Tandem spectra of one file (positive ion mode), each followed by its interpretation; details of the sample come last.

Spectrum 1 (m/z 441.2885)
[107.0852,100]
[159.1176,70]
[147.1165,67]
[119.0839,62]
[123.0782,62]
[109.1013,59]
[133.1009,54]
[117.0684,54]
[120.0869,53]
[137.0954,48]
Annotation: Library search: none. No formula scored well. By mass alone: 147.1165 C11H15+, 109.1013 C8H13+, 107.0852 C8H11+. Retention 9.5 min.

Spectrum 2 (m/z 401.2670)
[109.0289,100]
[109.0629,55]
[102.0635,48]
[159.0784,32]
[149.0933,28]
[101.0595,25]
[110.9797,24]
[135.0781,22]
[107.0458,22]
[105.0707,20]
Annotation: Ion formula probably C25H37O4+. Retention 9.5 min.

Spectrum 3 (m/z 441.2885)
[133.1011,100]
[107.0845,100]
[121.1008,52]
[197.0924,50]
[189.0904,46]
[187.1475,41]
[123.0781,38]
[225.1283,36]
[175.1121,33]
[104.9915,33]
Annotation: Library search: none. No formula scored well. Retention 9.5 min.

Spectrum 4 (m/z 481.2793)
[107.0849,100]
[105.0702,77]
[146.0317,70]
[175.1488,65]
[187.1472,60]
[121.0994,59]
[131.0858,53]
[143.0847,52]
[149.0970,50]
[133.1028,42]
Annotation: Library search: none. No formula scored well. By mass alone: 131.0858 C10H11+, 107.0849 C8H11+, 105.0702 C8H9+. Retention 9.6 min.

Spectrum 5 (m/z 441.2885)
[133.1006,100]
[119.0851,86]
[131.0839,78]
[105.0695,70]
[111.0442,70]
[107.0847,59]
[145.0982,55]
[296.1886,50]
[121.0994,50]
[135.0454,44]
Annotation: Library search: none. No formula scored well. By mass alone: 119.0851 C9H11+, 105.0695 C8H9+. Retention 9.6 min.

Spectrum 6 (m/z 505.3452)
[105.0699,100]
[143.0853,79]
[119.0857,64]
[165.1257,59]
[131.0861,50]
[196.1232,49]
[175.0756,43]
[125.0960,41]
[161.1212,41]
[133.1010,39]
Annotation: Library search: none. No formula scored well. By mass alone: 143.0853 C11H11+, 131.0861 C10H11+, 119.0857 C9H11+, 105.0699 C8H9+. Retention 9.6 min.

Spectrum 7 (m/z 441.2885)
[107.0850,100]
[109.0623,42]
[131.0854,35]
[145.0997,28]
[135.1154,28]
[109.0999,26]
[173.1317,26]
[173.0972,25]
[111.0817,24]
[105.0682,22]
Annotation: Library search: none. No formula scored well. By mass alone: 131.0854 C10H11+, 107.0850 C8H11+. Retention 9.7 min.

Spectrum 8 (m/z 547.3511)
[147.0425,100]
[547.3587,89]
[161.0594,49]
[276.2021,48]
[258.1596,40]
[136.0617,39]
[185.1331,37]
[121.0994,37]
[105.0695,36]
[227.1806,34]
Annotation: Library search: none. No formula scored well. By mass alone: 105.0695 C8H9+. Retention 9.7 min.

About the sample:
Organism: Oldenlandia diffusa
MS platform: 6545 Q-TOF LC/MS
Preparation in this study: 50% ethanol extract; LC-Q-TOF (Agilent 6545), positive ion mode, data-dependent acquisition.
Study design: Herbal medicine extract of Oldenlandia diffusa (BHSSC) was prepared with 50% ethanol and profiled by LC-Q-TOF in positive ion mode. Five replicate data-dependent acquisition runs are provided with no comparison groups.
Extract: 50% ethanol
Material: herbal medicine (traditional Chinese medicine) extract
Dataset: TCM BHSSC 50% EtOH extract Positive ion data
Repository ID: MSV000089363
